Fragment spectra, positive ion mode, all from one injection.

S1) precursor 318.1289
short (≤ 5 %): m/z 81.0453 [C4H5N2+],83.0609,84.0449 [C4H6NO+],96.0447,109.0637,256.1298 [C11H18N3O4+ (CH2O3 lost)]
medium (5–25 %): m/z 81.0340 [C5H5O+],110.0716 [C5H8N3+],119.0492 [C8H7O+ (C4H13N3O6 lost)],123.0442 [C7H7O2+ (C5H13N3O5 lost)],156.0767 [C6H10N3O2+ (C6H10O5 lost)],165.0546 [C9H9O3+ (C3H11N3O4 lost)],220.1068,238.1185 [C11H16N3O3+ (CH4O4 lost)],282.1082 [C12H16N3O5+ (2 H2O lost)],300.1188 [C12H18N3O6+ (H2O lost)],318.1295 [C12H20N3O7+ (precursor)]
tall (> 25 %): m/z 95.0608 [C5H7N2+],136.0758 [C8H10NO+ (C4H10N2O6 lost)],137.0458,182.0812 [C9H12NO3+ (C3H8N2O4 lost)],190.0975 [C10H12N3O+ (C2H8O6 lost)]
Annotation: Ion formula probably C12H20N3O7+. This spectrum alone may not be enough to confirm it. Elutes at 23 s.
Candidates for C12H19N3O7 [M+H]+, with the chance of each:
  N-(1-Deoxy-1-fructosyl)histidine, O=C(O)C(Cc1c[nH]cn1)NCC1(O)OC(CO)C(O)C1O (16%)
  <small>D</small>-Fructose-<small>L</small>-histidine, O=C(O)C(Cc1cnc[nH]1)NCC(=O)C(O)C(O)C(O)CO (14%)
  O=C(O)C(Cc1cnc[nH]1)NCC1(O)OCC(O)C(O)C1O (3%)
  none of these (67%)

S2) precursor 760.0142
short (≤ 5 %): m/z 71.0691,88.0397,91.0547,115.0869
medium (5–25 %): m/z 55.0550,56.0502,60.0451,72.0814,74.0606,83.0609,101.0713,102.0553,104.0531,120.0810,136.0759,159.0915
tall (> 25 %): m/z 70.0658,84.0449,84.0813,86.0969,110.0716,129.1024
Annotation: By mass alone: 159.0915 C10H11N2+, 120.0810 C8H10N+, 110.0716 C5H8N3+, 102.0553 C4H8NO2+, 101.0713 C4H9N2O+, 86.0969 C5H12N+, 84.0813 C5H10N+, 84.0449 C4H6NO+, 83.0609 C4H7N2+, 74.0606 C3H8NO+, 72.0814 C4H10N+, 70.0658 C4H8N+, 60.0451 C2H6NO+, 56.0502 C3H6N+, 55.0550 C4H7+. Elutes at 138 s.

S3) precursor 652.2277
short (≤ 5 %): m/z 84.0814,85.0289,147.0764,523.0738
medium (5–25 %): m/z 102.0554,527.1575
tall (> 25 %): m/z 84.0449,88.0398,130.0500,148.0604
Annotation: By mass alone: 130.0500 C5H8NO3+, 102.0554 C4H8NO2+, 88.0398 C3H6NO2+, 84.0449 C4H6NO+. Elutes at 30 s.

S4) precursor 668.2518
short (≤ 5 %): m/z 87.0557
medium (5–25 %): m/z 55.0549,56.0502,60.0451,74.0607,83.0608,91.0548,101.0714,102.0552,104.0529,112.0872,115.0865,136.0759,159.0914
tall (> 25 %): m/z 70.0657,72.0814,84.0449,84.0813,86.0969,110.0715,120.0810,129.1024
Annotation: By mass alone: 159.0914 C10H11N2+, 120.0810 C8H10N+, 115.0865 C5H11N2O+, 112.0872 C5H10N3+, 110.0715 C5H8N3+, 102.0552 C4H8NO2+, 101.0714 C4H9N2O+, 91.0548 C7H7+, 86.0969 C5H12N+, 84.0813 C5H10N+, 84.0449 C4H6NO+, 83.0608 C4H7N2+, 74.0607 C3H8NO+, 72.0814 C4H10N+, 70.0657 C4H8N+, 60.0451 C2H6NO+, 56.0502 C3H6N+, 55.0549 C4H7+. Elutes at 140 s.

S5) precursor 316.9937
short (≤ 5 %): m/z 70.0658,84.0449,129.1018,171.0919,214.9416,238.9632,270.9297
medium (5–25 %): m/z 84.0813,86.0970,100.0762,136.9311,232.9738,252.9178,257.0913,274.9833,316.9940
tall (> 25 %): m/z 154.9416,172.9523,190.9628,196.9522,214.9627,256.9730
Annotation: Likely inorganic or metal-containing ion. Elutes at 48 s.

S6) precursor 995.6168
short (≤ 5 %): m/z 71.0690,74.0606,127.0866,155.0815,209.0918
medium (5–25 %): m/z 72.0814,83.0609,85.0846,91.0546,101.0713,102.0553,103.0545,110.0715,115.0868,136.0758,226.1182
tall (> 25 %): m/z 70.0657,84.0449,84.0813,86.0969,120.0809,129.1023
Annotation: By mass alone: 120.0809 C8H10N+, 115.0868 C5H11N2O+, 110.0715 C5H8N3+, 103.0545 C8H7+, 102.0553 C4H8NO2+, 101.0713 C4H9N2O+, 91.0546 C7H7+, 86.0969 C5H12N+, 84.0813 C5H10N+, 84.0449 C4H6NO+, 83.0609 C4H7N2+, 72.0814 C4H10N+, 70.0657 C4H8N+. Elutes at 142 s.

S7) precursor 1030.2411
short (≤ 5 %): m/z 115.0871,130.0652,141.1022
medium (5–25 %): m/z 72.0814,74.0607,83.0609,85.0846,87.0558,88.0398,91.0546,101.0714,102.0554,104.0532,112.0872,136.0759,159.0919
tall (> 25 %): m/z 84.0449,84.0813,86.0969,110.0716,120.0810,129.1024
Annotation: By mass alone: 159.0919 C10H11N2+, 120.0810 C8H10N+, 112.0872 C5H10N3+, 110.0716 C5H8N3+, 102.0554 C4H8NO2+, 101.0714 C4H9N2O+, 91.0546 C7H7+, 88.0398 C3H6NO2+, 87.0558 C3H7N2O+, 86.0969 C5H12N+, 84.0813 C5H10N+, 84.0449 C4H6NO+, 83.0609 C4H7N2+, 74.0607 C3H8NO+, 72.0814 C4H10N+. Elutes at 142 s.

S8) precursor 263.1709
short (≤ 5 %): m/z 60.0814,263.1696 [C10H23N4O4+ (precursor)]
medium (5–25 %): m/z 87.0445 [C4H7O2+ (C6H16N4O2 lost)],146.0924 [C5H12N3O2+ (C5H11NO2 lost)],146.1174 [C7H16NO2+ (C3H7N3O2 lost)]
tall (> 25 %): m/z 118.0864 [C5H12NO2+ (C5H11N3O2 lost)]
Annotation: Ion formula probably C10H23N4O4+. This ion alone may not settle the call. Elutes at 20 s.

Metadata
Organism or sample type: Golden Syrian hamster
MS platform: Q Exactive Plus
Study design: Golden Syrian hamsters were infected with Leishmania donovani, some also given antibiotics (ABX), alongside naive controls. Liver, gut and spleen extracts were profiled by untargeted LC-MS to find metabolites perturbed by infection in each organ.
Material: liver
Health: infected with Leishmania donovani
Method: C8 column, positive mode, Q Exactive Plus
Treatment: antibiotics
Title: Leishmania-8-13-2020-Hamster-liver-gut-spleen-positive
